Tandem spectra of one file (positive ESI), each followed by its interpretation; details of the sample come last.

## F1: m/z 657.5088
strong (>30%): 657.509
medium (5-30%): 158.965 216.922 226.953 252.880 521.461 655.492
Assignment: The ion is C39H70NaO6+. This scan alone may not settle the call. tR 10.9 min.

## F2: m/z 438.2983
strong (>30%): 266.284 [C18H36N+ (C3H9O6P lost)]
medium (5-30%): 140.069 267.289 284.297 420.293 438.298 [C21H45NO6P+ (precursor)]
weak (<5%): 155.010 [C3H8O5P+] 184.075 364.259 421.290
Assignment: Likely the lipid LPE O-16:1 (C21H44NO6P, [M+H]+). This scan alone may not settle the call. tR 7.2 min.

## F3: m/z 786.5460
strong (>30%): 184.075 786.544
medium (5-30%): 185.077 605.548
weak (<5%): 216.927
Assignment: Best ion formula, uncertain: C46H77NO7P+. This scan alone may not settle the call. tR 10.0 min.

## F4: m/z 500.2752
strong (>30%): 361.274 457.232 [C21H39NaO7P+ (C2H5N lost)]
medium (5-30%): 119.086 [C9H11+] 129.055 [C6H9O3+] 133.101 [C10H13+] 147.117 [C11H15+] 195.002 [C3H9NaO6P+] 203.179 [C15H23+] 287.238 [C20H31O+] 330.280 [C22H36NO+ (CH8NaO6P lost)] 337.275 [C21H37O3+ (C2H7NNaO4P lost)] 362.276 439.223 [C21H37NaO6P+ (C2H7NO lost)] 458.234
Assignment: Likely formula C23H44NO7P ([M+Na]+, ion C23H44NNaO7P+). This scan alone may not settle the call. tR 6.8 min.

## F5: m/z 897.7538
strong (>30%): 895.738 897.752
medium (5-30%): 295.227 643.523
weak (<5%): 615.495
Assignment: The ion is C55H102NaO7+. This scan alone may not settle the call. tR 12.8 min.

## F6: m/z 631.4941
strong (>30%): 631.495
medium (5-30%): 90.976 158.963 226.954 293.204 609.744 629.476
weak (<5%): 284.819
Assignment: Best ion formula, uncertain: C37H68NaO6+. This scan alone may not settle the call. tR 10.8 min.

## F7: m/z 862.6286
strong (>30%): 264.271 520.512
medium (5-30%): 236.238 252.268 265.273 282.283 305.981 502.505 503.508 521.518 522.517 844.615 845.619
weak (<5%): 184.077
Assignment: The ion is C46H88NO13+. This scan alone may not settle the call. tR 10.1 min.

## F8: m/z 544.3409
strong (>30%): 184.073 [C5H15NO4P+] 363.291 [C23H39O3+ (C5H12NO4P lost)]
medium (5-30%): 98.984 [H4O4P+] 104.107 [C5H14NO+] 163.148 [C12H19+] 173.020 [C3H10O6P+] 185.078 208.000 [C5H7NO6P+] 289.255 364.292 376.285 [C23H38NO3+ (C5H13O4P lost)] 483.247 484.252 544.341 [C28H51NO7P+ (precursor)]
Assignment: A weak lead: LPC 20:4, C28H50NO7P, [M+H]+. tR 6.9 min.

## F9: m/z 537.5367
strong (>30%): 282.281 [C18H36NO+]
medium (5-30%): 281.294 283.284 299.307 [C18H39N2O+] 300.309
weak (<5%): 284.288 537.539 [C34H69N2O2+ (precursor)]
Assignment: [M+H]+ of C34H68N2O2; a weak lead is N-[2-(hexadecanoylamino)ethyl]hexadecanamide, CCCCCCCCCCCCCCCC(=O)NCCNC(=O)CCCCCCCCCCCCCCC or something close to it. tR 12.0 min.
Structure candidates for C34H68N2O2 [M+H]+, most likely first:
  0.68 N-[2-(hexadecanoylamino)ethyl]hexadecanamide, CCCCCCCCCCCCCCCC(=O)NCCNC(=O)CCCCCCCCCCCCCCC
  0.32 none of these

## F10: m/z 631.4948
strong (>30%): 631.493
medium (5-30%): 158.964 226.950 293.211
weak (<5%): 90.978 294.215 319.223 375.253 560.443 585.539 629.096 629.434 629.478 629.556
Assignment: The ion is C37H68NaO6+. This scan alone may not settle the call. tR 10.9 min.

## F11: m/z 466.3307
strong (>30%): 294.316 [C20H40N+ (C3H9O6P lost)]
medium (5-30%): 295.319 312.327 [C20H42NO+ (C3H7O5P lost)] 392.296 448.322 466.332 [C23H49NO6P+ (precursor)]
weak (<5%): 95.087 98.984 155.010 184.080 296.326 313.332
Assignment: A weak lead: LPE O-18:1, C23H48NO6P, [M+H]+. Another ion of the same compound would help confirm this. tR 7.8 min.

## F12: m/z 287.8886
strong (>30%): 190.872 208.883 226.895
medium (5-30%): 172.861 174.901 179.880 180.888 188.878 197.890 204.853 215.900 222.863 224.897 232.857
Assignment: Likely inorganic or metal-containing ion. tR 13.3 min.

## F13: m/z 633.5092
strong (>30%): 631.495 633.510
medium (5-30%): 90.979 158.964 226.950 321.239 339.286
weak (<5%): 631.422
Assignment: Best ion formula, uncertain: C37H70NaO6+. tR 10.9 min.

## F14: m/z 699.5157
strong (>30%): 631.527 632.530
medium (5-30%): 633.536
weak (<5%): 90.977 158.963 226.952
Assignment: Likely inorganic or metal-containing ion. tR 12.9 min.

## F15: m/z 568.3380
strong (>30%): 184.074 509.265 [C25H43NaO7P+ (C3H9N lost)]
medium (5-30%): 104.108 [C5H14NO+] 146.981 [C2H5NaO4P+] 363.290 [C23H39O3+] 465.236 [C23H39NaO6P+ (C5H13NO lost)] 510.268 568.339 [C28H52NNaO7P+ (precursor)]
weak (<5%): 86.096 [C5H12N+] 463.222 481.225 511.273
Assignment: Likely formula C28H52NO7P ([M+Na]+, ion C28H52NNaO7P+). tR 7.1 min.

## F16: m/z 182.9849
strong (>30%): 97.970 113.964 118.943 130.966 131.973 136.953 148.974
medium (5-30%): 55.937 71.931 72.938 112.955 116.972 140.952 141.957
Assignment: Likely inorganic or metal-containing ion. tR 13.4 min.

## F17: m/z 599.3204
strong (>30%): 339.290 [C21H39O3+]
medium (5-30%): 155.010 [C3H8O5P+] 265.256 340.294
weak (<5%): 98.985 109.100 135.116 149.134 173.023 247.244 261.036 317.060 335.072 341.296
Assignment: A weak lead: LPI 18:1, C27H51O12P, [M+H]+. Another ion of the same compound would help confirm this. tR 6.9 min.

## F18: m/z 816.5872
strong (>30%): 184.074
medium (5-30%): 125.003 185.077 757.513 [C43H75NaO7P+ (C3H9N lost)] 758.515 816.593 [C46H84NNaO7P+ (precursor)]
weak (<5%): 814.554
Assignment: Best ion formula, uncertain: C46H84NNaO7P+. tR 9.4 min.

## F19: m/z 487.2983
strong (>30%): 263.047 [C13H12O4P+] 319.108 [C17H20O4P+ (C12H24 lost)] 375.173 [C21H28O4P+ (C8H16 lost)]
medium (5-30%): 320.114 376.177 431.233
weak (<5%): 377.177 393.176
Assignment: [M+H]+ of C29H43O4P; best candidate, uncertain: CC(C)(C)c1cc2c(c(C(C)(C)C)c1)OP(=O)(O)Oc1c(cc(C(C)(C)C)cc1C(C)(C)C)C2. Class: Organic phosphoric acids and derivatives. tR 8.0 min.
Structure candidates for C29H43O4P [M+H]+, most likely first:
  0.54 CC(C)(C)c1cc2c(c(C(C)(C)C)c1)OP(=O)(O)Oc1c(cc(C(C)(C)C)cc1C(C)(C)C)C2
  0.04 CC(C)(C)c1ccc2c(C(C)(C)C)c1Cc1c(C(C)(C)C)ccc(c1C(C)(C)C)OP(=O)(O)O2
  0.04 COP1(=O)Oc2c(cc(C(C)(C)C)cc2C(C)(C)C)-c2cc(C(C)(C)C)cc(C(C)(C)C)c2O1
  0.04 CC(C)(C)c1cc2c(c(C(C)(C)C)c1)Cc1c(cc(C(C)(C)C)cc1C(C)(C)C)OP(=O)(O)O2
  0.34 none of these

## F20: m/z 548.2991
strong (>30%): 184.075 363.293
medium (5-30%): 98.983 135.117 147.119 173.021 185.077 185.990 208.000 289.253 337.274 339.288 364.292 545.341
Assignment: The ion is C26H47NO9P+. This scan alone may not settle the call. tR 6.9 min.

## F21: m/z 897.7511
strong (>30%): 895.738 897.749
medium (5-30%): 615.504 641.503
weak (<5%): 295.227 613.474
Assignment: The ion is C55H102NaO7+. This scan alone may not settle the call. tR 12.8 min.

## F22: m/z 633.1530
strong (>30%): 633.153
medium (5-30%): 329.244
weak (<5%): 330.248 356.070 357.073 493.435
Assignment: Likely siloxane background ion. This scan alone may not settle the call. tR 9.5 min.

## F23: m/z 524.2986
strong (>30%): 339.290 [C21H39O3+ (C3H8NO6P lost)] 340.294
medium (5-30%): 88.040 98.985 [H4O4P+] 155.009 173.021 [C3H10O6P+] 184.074 [C5H15NO4P+] 265.254 [C18H33O+] 352.285 [C21H38NO3+ (C3H9O6P lost)]
weak (<5%): 95.086 247.246 341.297 353.289 483.251
Assignment: A weak lead: LPS 18:1, C24H46NO9P, [M+H]+. tR 7.0 min.

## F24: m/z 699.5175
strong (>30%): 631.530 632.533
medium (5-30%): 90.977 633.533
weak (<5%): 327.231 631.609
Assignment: Likely inorganic or metal-containing ion. tR 12.8 min.

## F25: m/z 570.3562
strong (>30%): 184.074 [C5H15NO4P+] 235.084 [C12H13NO4+•] 463.221 481.231
medium (5-30%): 104.107 [C5H14NO+] 114.090 125.002 155.119 185.077 389.306 [C25H41O3+ (C5H12NO4P lost)] 464.228 482.233 552.350 570.358 [C30H53NO7P+ (precursor)]
Assignment: Likely formula C30H52NO7P ([M+H]+, ion C30H53NO7P+). tR 7.0 min.

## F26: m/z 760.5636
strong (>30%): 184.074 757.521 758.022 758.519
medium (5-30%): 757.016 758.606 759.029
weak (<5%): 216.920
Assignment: Best ion formula, uncertain: C43H80NNaO6P+. Another ion of the same compound would help confirm this. Some main peaks are unassigned, so the spectrum may be mixed. tR 9.9 min.

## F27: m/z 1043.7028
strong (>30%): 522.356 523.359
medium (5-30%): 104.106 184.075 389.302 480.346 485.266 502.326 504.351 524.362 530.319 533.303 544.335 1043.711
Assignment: The ion is C52H105N2O14P2+. Some main peaks are unassigned, so the spectrum may be mixed. tR 7.2 min.

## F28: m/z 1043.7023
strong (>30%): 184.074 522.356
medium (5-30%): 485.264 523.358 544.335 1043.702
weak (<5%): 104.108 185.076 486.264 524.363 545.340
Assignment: The ion is C52H105N2O14P2+. tR 7.1 min.

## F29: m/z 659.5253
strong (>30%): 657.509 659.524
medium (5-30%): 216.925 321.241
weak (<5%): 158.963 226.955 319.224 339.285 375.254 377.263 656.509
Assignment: The ion is C39H72NaO6+. tR 10.9 min.

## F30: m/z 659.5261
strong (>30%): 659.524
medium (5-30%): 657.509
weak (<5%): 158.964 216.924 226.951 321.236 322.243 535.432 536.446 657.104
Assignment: The ion is C39H72NaO6+. This scan alone may not settle the call. tR 11.2 min.

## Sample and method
Source given for the study: food metagenome
MS platform: maXis
Run details: strain: conventional ground beef; method: C18 RP-UHPLC, positive ESI, maXis Impact; material: ground meat; extract: ethanol-water (19:1)
Project: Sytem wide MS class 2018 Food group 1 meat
